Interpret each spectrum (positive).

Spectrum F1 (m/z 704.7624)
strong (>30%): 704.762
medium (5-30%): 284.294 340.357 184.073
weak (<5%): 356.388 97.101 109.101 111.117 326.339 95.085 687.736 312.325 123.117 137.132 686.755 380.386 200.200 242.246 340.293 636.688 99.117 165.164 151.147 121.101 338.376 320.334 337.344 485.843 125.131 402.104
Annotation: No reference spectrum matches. No formula scored well. Mass differences fit NH3 to 687.736. By mass alone: 137.132 C10H17+, 123.117 C9H15+, 111.117 C8H15+, 109.101 C8H13+, 99.117 C7H15+, 97.101 C7H13+, 95.085 C7H11+. Retention time: 72.0 min.

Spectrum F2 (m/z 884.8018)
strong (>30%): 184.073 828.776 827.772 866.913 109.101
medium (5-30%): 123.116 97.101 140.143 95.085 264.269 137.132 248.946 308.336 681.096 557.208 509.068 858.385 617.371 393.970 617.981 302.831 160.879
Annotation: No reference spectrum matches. No formula scored well. By mass alone: 140.143 C9H18N+, 137.132 C10H17+, 123.116 C9H15+, 109.101 C8H13+, 97.101 C7H13+, 95.085 C7H11+. Retention time: 71.9 min.

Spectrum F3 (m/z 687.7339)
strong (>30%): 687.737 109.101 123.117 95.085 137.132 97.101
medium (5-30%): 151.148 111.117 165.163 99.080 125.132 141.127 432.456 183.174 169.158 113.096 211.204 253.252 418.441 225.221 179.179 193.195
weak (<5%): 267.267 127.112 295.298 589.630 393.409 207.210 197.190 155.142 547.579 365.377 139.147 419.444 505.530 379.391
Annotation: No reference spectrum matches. Formula candidates: C48H95O+ (score 0.45, explains 94%). By mass alone: 165.163 C12H21+, 151.148 C11H19+, 139.147 C10H19+, 137.132 C10H17+, 125.132 C9H17+, 123.117 C9H15+, 111.117 C8H15+, 109.101 C8H13+, 97.101 C7H13+, 95.085 C7H11+. Retention time: 71.8 min.

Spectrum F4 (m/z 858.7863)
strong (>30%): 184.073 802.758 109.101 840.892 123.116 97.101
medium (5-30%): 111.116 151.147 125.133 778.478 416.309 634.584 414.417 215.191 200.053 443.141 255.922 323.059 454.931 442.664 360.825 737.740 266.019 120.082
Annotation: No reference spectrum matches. No formula scored well. By mass alone: 125.133 C9H17+, 123.116 C9H15+, 111.116 C8H15+, 109.101 C8H13+, 97.101 C7H13+. Retention time: 71.8 min.

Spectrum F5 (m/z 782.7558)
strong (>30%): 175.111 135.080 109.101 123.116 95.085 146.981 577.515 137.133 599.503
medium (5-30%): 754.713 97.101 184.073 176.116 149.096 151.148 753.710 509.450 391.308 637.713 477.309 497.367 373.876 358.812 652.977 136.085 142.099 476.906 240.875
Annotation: Ion C49H100NO5+, likely [M+NH4]+ of C49H96O5; structure open. This scan alone may not settle the call. Retention time: 72.0 min.
Assigned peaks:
  175.111 = C12H15O+
  151.148 = C11H19+
  149.096 = C10H13O+
  137.133 = C10H17+
  135.080 = C9H11O+
  123.116 = C9H15+
  109.101 = C8H13+
  97.101 = C7H13+
  95.085 = C7H11+

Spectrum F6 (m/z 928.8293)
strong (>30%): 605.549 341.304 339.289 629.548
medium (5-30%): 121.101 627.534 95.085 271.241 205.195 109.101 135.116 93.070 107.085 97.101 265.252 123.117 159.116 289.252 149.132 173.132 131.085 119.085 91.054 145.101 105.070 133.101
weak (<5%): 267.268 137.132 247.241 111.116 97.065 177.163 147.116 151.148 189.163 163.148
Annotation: Ion formula probably C57H111NNaO6+. Another ion of the same compound would help confirm this. Retention time: 72.0 min.
Assigned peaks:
  629.548 = C39H74NaO4+
  627.534 = C39H72NaO4+
  341.304 = C21H41O3+
  339.289 = C21H39O3+
  289.252 = C20H33O+
  271.241 = C20H31+
  267.268 = C18H35O+
  265.252 = C18H33O+
  247.241 = C18H31+
  205.195 = C15H25+
  173.132 = C13H17+
  159.116 = C12H15+
  149.132 = C11H17+
  145.101 = C11H13+
  137.132 = C10H17+
  135.116 = C10H15+
  133.101 = C10H13+
  131.085 = C10H11+
  123.117 = C9H15+
  121.101 = C9H13+
  119.085 = C9H11+
  111.116 = C8H15+
  109.101 = C8H13+
  107.085 = C8H11+
  105.070 = C8H9+
  97.101 = C7H13+
  95.085 = C7H11+
  93.070 = C7H9+
  91.054 = C7H7+

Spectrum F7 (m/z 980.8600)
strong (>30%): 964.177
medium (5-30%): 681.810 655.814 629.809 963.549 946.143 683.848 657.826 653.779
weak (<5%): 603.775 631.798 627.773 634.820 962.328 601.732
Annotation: Ion formula probably C63H114NO6+. Much of the strong signal is not assigned to this ion. Retention time: 71.9 min.

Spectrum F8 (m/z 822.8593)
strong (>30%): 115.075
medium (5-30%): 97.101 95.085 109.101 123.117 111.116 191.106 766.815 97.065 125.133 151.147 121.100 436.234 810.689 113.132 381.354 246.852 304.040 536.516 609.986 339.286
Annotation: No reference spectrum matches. No formula scored well. By mass alone: 151.147 C11H19+, 125.133 C9H17+, 123.117 C9H15+, 121.100 C9H13+, 113.132 C8H17+, 111.116 C8H15+, 109.101 C8H13+, 97.101 C7H13+, 95.085 C7H11+. Retention time: 71.9 min.

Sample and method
Organism: Homo sapiens
Acquired on: LTQ Orbitrap Velos
Study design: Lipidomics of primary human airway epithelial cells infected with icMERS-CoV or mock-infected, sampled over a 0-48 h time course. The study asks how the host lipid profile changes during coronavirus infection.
Time: 12 h
Method: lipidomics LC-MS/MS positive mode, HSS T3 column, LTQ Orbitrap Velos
Treatment: icMERS-CoV infection
Material: primary human airway epithelial cells
Dataset: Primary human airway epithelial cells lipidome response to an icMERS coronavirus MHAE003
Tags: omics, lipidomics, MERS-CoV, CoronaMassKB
